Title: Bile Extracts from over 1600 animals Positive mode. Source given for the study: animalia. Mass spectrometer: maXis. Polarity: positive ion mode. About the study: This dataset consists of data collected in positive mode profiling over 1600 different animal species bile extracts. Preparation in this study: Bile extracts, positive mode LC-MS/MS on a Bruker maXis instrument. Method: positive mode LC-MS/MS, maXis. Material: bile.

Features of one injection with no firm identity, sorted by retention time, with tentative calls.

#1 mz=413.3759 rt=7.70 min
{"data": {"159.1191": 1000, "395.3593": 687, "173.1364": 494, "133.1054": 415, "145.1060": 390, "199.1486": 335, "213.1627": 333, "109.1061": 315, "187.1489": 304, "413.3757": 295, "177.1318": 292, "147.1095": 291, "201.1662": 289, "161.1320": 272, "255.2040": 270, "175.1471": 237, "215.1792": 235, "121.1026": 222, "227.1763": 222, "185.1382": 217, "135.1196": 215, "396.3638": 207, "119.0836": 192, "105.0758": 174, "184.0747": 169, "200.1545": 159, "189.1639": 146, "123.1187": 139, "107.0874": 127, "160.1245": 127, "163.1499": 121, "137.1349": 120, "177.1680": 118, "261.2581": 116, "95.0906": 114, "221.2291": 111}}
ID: Tentative composition C29H49O+. Much of the strong signal is not assigned to this ion.

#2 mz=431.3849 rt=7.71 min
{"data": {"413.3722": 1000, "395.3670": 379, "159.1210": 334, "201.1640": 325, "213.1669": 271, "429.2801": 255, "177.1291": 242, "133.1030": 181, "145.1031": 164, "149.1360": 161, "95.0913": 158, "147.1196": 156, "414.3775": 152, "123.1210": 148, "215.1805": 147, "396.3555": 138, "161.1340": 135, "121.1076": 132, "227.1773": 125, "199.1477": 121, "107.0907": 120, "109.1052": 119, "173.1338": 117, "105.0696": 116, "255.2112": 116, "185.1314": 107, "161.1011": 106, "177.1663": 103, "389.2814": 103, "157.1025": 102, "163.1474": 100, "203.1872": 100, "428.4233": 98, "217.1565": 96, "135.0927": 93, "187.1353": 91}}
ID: Tentative composition C29H51O2+. This ion alone may not settle the call.

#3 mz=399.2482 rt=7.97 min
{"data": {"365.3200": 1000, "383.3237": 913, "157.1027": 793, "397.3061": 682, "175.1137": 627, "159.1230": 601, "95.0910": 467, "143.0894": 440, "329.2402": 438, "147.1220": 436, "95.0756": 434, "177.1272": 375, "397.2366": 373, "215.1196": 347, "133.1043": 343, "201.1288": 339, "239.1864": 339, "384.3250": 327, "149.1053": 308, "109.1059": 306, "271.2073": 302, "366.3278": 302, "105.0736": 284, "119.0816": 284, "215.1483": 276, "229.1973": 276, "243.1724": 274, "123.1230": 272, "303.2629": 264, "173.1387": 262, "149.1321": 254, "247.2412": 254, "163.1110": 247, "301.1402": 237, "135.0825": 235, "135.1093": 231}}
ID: The ion is C18H40O7P+. This ion alone may not settle the call. Much of the strong signal is not assigned to this ion.

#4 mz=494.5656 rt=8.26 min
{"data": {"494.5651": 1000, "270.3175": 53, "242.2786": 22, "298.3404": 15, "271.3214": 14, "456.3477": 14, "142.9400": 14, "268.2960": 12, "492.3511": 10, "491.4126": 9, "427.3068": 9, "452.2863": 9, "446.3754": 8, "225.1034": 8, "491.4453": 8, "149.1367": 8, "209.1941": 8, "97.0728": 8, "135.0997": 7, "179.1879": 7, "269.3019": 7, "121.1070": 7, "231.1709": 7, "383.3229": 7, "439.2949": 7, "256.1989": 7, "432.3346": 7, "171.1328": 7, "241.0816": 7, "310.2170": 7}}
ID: Tentative composition C34H72N+.

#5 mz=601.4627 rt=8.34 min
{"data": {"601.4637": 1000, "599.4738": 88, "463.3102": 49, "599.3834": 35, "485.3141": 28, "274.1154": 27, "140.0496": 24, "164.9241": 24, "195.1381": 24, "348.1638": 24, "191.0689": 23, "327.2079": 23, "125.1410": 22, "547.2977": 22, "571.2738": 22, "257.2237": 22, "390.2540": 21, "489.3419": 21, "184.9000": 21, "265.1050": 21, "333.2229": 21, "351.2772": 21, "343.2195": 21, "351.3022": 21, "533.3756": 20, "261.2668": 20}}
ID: Tentative composition C36H66KO4+. This ion alone may not settle the call.

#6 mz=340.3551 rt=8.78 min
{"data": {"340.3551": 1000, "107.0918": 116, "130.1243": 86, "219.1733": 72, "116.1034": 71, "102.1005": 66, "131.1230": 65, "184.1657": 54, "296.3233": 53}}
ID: The ion is C22H46NO+. A better scan would help confirm this.

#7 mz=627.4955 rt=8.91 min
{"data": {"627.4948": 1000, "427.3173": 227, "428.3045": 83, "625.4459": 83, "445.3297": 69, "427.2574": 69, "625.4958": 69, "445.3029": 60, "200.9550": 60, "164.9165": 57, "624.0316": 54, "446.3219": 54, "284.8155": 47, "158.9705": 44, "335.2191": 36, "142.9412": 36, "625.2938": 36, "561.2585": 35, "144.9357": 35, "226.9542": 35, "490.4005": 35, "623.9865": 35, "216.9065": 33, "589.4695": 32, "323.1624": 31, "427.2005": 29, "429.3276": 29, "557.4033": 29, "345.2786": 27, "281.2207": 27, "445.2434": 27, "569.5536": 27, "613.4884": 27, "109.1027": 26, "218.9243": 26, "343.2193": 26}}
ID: Tentative composition C38H68NaO5+. This ion alone may not settle the call.

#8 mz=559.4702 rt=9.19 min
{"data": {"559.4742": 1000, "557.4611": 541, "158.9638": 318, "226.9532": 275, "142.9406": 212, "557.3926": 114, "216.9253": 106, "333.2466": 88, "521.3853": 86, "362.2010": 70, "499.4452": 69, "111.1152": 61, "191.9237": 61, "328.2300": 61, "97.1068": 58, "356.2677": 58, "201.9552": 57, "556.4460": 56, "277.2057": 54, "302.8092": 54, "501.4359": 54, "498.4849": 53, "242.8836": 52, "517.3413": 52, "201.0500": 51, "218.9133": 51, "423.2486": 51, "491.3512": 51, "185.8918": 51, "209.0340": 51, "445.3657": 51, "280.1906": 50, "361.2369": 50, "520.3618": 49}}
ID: Tentative composition C34H64NaO4+. This ion alone may not settle the call. Much of the strong signal is not assigned to this ion.

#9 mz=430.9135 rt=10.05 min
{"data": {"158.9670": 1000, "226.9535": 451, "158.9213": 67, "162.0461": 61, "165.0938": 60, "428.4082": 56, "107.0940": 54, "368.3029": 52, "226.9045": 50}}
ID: Likely inorganic or metal-containing ion.

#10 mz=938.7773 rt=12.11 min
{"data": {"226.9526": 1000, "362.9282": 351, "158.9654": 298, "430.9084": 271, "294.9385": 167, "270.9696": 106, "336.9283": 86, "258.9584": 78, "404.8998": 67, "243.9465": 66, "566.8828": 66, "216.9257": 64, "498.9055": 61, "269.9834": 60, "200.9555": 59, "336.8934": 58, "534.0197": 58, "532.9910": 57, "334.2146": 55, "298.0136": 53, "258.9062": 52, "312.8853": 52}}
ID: Likely salt cluster ion: C10H17O27P2Na10K2+. A better scan would help confirm this.
